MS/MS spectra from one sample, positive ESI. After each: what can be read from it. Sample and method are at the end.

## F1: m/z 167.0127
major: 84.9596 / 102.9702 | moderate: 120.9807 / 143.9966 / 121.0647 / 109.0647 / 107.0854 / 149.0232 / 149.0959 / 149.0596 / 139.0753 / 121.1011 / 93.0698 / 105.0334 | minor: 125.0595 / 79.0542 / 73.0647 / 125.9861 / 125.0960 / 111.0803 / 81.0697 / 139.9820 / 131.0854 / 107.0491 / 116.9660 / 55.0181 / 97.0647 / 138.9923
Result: Likely inorganic or metal-containing ion. This scan alone may not settle the call. RT 1.8 min.

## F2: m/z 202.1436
major: 156.1382 [C9H18NO+ (CH2O2 lost)] / 140.1069 [C8H14NO+ (C2H6O2 lost)] | moderate: 95.0854 [C7H11+] / 202.1435 [precursor] / 158.1174 [C8H16NO2+ (C2H4O lost)] / 121.0648 [C8H9O+ (C2H11NO2 lost)] / 123.0803 [C8H11O+ (C2H9NO2 lost)] / 97.1011 [C7H13+] / 141.1104 / 167.0699 / 178.9749 / 81.0699 [C6H9+] / 132.9692 / 149.0596 / 157.1415 / 83.0855 [C6H11+] / 150.9795 | minor: 55.0545 [C4H7+] / 107.0855 [C8H11+ (C2H9NO3 lost)] / 139.0752 [C8H11O2+ (C2H9NO lost)] / 185.0813 / 142.1226 [C8H16NO+ (C2H4O2 lost)] / 161.0021 / 125.0960 [C8H13O+ (C2H7NO2 lost)] / 71.0492 [C4H7O+] / 97.0646 [C6H9O+] / 137.9867 / 99.0805
Result: C10H20NO3+; most likely C10H19NO3 as [M+H]+. No structure assigned. RT 1.8 min.

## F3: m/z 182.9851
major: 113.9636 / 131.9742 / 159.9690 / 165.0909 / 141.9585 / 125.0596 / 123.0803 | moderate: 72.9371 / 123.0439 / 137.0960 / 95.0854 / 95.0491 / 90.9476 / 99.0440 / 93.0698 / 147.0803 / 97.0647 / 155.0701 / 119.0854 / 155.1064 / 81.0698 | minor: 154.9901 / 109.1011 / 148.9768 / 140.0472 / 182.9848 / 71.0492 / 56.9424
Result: Reads as iron adduct ion (FeC5H7N2O2+). RT 1.7 min.

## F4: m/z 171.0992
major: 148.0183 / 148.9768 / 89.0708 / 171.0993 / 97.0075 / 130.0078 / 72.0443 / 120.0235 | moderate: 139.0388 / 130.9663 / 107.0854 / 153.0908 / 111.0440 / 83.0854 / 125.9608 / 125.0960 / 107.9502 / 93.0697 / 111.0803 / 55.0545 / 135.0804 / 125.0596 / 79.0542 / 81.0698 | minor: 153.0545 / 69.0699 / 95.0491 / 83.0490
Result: Fragments with one fitting formula: 125.0596 C7H9O2+, 111.0440 C6H7O2+. RT 1.8 min.

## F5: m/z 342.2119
major: 163.0751 [C10H11O2+] / 181.0492 [C9H9O4+] / 105.0334 [C7H5O+] / 297.1541 [C12H25O8+ (C2H7N lost)] / 103.0389 [C4H7O3+] | moderate: 89.0595 [C4H9O2+] / 133.0861 [C6H13O3+] / 87.0440 [C4H7O2+] / 85.0285 [C4H5O2+] / 131.0702 [C6H11O3+] | minor: 69.9832 / 69.9793 / 117.0910 / 177.1115 / 324.1469 / 127.0385 / 81.0335 / 155.0697 / 99.0437 / 103.0755 / 69.0336 / 125.0596 / 275.0051 / 97.0287 / 95.0488 / 140.0464 / 269.1600 / 109.0284
Result: C14H32NO8+; most likely C14H28O8 as [M+NH4]+. No structure assigned. This scan alone may not settle the call. RT 1.7 min.
Candidates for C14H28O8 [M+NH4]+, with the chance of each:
CCOC(=O)COCCOCCOCCOCCOCCO, p=10%
none of these, p=90%

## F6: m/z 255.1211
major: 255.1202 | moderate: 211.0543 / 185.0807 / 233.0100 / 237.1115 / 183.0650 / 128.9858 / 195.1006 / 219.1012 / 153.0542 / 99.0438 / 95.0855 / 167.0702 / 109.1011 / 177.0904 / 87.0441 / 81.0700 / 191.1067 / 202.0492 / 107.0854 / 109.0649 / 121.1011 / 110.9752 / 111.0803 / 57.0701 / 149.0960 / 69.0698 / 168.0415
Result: Mass differences fit H2O to 237.1115, 2 H2O to 219.1012, C2H4O2 to 195.1006. Fragments with one fitting formula: 167.0702 C9H11O3+, 153.0542 C8H9O3+, 149.0960 C10H13O+, 121.1011 C9H13+, 111.0803 C7H11O+, 109.1011 C8H13+, 109.0649 C7H9O+, 107.0854 C8H11+, 99.0438 C5H7O2+, 95.0855 C7H11+, 87.0441 C4H7O2+, 81.0700 C6H9+, 69.0698 C5H9+, 57.0701 C4H9+. RT 1.9 min.

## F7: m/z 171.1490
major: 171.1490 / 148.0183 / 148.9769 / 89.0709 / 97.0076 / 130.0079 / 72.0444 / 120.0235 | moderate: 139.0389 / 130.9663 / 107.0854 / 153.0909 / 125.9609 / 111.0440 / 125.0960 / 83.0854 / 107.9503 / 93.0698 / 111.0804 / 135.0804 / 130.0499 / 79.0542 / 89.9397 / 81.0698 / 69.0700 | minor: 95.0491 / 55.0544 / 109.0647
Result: Tentative composition C9H19N2O+. This scan alone may not settle the call. Much of the strong signal is not assigned to this ion. RT 1.8 min.

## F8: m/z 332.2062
major: 149.0596 [C9H9O2+] / 167.0701 [C9H11O3+] / 137.0596 [C8H9O2+] | moderate: 288.0997 / 177.0675 / 105.0335 [C7H5O+] / 150.0630 / 287.0817 | minor: 123.0440 / 113.0596 / 332.2098 [precursor] / 308.9002 / 181.0497
Result: C16H30NO6+; most likely C16H26O6 as [M+NH4]+. No structure assigned. This scan alone may not settle the call. RT 1.8 min.

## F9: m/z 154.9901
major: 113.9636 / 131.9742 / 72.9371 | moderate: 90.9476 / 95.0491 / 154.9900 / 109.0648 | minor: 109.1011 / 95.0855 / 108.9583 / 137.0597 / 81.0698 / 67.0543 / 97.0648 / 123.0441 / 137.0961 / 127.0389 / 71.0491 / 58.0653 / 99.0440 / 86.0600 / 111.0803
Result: Likely inorganic or metal-containing ion. RT 1.7 min.

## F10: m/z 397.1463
major: 397.1442 [precursor] | moderate: 235.0935 [C11H16NaO4+] / 167.0701 [C9H11O3+] / 234.0862 [C11H15NaO4+•] / 185.0411 [C6H10NaO5+] | minor: 140.0676 / 345.1339 / 185.0805 [C9H13O4+] / 153.0528 [C6H10NaO3+] / 350.9449 / 123.0438 [C7H7O2+] / 123.8832 / 132.9553 / 72.9053 / 137.0585 / 112.9191 / 60.0588
Result: [M+Na]+ of C17H26O9; a weak lead is Dihydrosyringin, COc1cc(CCCO)cc(OC)c1OC1OC(CO)C(O)C(O)C1O or something close to it. RT 1.8 min.
Candidates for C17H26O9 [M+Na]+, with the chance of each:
Dihydrosyringin, COc1cc(CCCO)cc(OC)c1OC1OC(CO)C(O)C(O)C1O, p=41%
none of these, p=59%

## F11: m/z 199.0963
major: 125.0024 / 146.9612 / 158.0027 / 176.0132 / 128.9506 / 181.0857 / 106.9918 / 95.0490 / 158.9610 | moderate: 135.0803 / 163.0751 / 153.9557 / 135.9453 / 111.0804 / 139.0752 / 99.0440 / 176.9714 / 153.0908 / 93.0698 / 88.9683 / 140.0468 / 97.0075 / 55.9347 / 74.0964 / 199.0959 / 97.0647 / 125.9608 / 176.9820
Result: C10H15O4+; most likely C10H14O4 as [M+H]+. No structure assigned. Much of the strong signal is not assigned to this ion. RT 1.8 min.

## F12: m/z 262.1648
major: 221.0779 / 90.9765 / 238.9290 / 209.1165 [C12H17O3+ (2 H2O + NH3 lost)] / 87.0438 [C4H7O2+] / 123.0803 [C8H11O+] / 256.9401 / 81.0333 [C5H5O+] / 227.1274 [C12H19O4+ (H2O + NH3 lost)] / 81.0698 [C6H9+] / 181.0491 / 95.0851 [C7H11+] / 245.1378 [C12H21O5+ (NH3 lost)] / 227.0903 / 99.0439 [C5H7O2+] | moderate: 167.1062 [C10H15O2+ (C2H9NO3 lost)] / 125.0596 [C7H9O2+] / 95.0491 [C6H7O+] / 181.1216 [C11H17O2+ (CH7NO3 lost)] / 179.1059 [C11H15O2+ (CH9NO3 lost)] / 191.1068 [C12H15O2+ (H9NO3 lost)] / 103.0387 [C4H7O3+] / 107.0853 [C8H11+] / 199.0963 [C10H15O4+ (C2H9NO lost)] / 244.0933 / 199.1329 [C11H19O3+ (CH5NO2 lost)] / 163.1111 [C11H15O+ (CH9NO4 lost)] / 151.0750 [C9H11O2+]
Result: C12H24NO5+; most likely C12H20O5 as [M+NH4]+. No structure assigned. RT 1.8 min.

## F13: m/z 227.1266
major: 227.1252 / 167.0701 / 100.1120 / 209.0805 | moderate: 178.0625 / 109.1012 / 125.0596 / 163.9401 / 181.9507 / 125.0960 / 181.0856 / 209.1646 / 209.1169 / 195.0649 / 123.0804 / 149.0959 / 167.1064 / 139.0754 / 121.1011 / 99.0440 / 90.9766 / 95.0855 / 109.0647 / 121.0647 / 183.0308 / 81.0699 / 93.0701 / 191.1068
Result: Mass differences fit H2O to 209.1169, C2H6O to 181.0856, C2H4O2 to 167.1064, C5H8O4 to 95.0855. Fragments with one fitting formula: 149.0959 C10H13O+, 139.0754 C8H11O2+, 125.0960 C8H13O+, 125.0596 C7H9O2+, 123.0804 C8H11O+, 121.1011 C9H13+, 121.0647 C8H9O+, 109.1012 C8H13+, 109.0647 C7H9O+, 99.0440 C5H7O2+, 95.0855 C7H11+, 93.0701 C7H9+, 81.0699 C6H9+. RT 1.8 min.

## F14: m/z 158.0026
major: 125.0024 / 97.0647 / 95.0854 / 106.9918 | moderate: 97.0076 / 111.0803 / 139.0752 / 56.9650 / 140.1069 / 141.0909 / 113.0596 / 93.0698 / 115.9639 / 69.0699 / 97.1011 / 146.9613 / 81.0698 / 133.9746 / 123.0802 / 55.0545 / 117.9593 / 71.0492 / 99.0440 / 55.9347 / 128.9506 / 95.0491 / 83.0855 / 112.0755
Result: No confident match or formula. RT 1.7 min.

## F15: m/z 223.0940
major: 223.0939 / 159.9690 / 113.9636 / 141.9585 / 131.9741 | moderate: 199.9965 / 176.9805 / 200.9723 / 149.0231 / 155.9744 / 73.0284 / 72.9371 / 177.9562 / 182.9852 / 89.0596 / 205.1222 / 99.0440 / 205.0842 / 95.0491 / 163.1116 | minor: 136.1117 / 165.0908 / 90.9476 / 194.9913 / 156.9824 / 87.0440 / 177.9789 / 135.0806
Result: Tentative composition C10H16NaO4+. This ion alone may not settle the call. Much of the strong signal is not assigned to this ion. RT 1.8 min.

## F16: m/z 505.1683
major: 203.0524 [C6H12NaO6+] / 505.1674 [precursor] | moderate: 325.1035 [C17H18NaO5+] / 137.0596 [C8H9O2+] | minor: 140.0677 / 294.0868 / 204.0556 / 185.0804
Result: [M+Na]+ of C23H30O11; a weak lead is Hovetrichoside A, COc1cc(C(CO)C(OC2OC(CO)C(O)C(O)C2O)c2ccc(O)c(OC)c2)ccc1O or something close to it. RT 1.9 min.
Candidates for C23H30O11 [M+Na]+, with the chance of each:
Hovetrichoside A, COc1cc(C(CO)C(OC2OC(CO)C(O)C(O)C2O)c2ccc(O)c(OC)c2)ccc1O, p=61%
none of these, p=39%

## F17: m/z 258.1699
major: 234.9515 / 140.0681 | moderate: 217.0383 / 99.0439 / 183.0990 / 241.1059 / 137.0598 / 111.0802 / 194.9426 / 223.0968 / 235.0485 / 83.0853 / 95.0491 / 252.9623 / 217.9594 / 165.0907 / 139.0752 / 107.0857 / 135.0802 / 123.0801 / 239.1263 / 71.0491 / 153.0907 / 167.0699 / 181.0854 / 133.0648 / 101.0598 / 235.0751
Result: Tentative composition C13H24NO4+. Much of the strong signal is not assigned to this ion. RT 1.7 min.

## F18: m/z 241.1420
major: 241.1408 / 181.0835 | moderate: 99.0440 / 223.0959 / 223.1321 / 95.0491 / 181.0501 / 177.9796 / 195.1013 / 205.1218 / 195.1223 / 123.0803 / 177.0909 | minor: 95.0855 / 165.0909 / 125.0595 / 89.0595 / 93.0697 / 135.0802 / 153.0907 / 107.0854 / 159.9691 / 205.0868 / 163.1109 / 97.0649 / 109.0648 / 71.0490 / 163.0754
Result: Mass differences fit H2O to 223.1321, 2 H2O to 205.1218, C2H6O to 195.1013, C6H10O4 to 95.0855. Fragments with one fitting formula: 135.0802 C9H11O+, 125.0595 C7H9O2+, 123.0803 C8H11O+, 109.0648 C7H9O+, 107.0854 C8H11+, 99.0440 C5H7O2+, 97.0649 C6H9O+, 95.0855 C7H11+, 95.0491 C6H7O+, 93.0697 C7H9+, 89.0595 C4H9O2+, 71.0490 C4H7O+. RT 1.8 min.

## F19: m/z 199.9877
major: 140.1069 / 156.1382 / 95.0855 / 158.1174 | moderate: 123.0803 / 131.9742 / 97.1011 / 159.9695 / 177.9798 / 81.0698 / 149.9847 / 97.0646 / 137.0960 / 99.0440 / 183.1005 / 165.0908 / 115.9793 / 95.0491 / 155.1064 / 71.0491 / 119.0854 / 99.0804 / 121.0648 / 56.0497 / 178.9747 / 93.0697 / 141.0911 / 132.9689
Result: Reads as iron adduct ion (FeC5H8N2O3+). This scan alone may not settle the call. RT 1.7 min.

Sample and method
Source given for the study: built environment
Acquired on: Q Exactive
Preparation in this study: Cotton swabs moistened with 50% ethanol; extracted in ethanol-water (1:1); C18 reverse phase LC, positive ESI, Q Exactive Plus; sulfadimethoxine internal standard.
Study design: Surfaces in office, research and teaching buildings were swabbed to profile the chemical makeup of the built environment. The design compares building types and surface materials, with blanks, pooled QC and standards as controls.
Sample metadata: method: C18 positive ESI Q Exactive Plus; setting: teaching building; extract: 50% ethanol; material: wood surface swab; surface location: Table
Title: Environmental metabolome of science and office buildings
Keywords: built environment
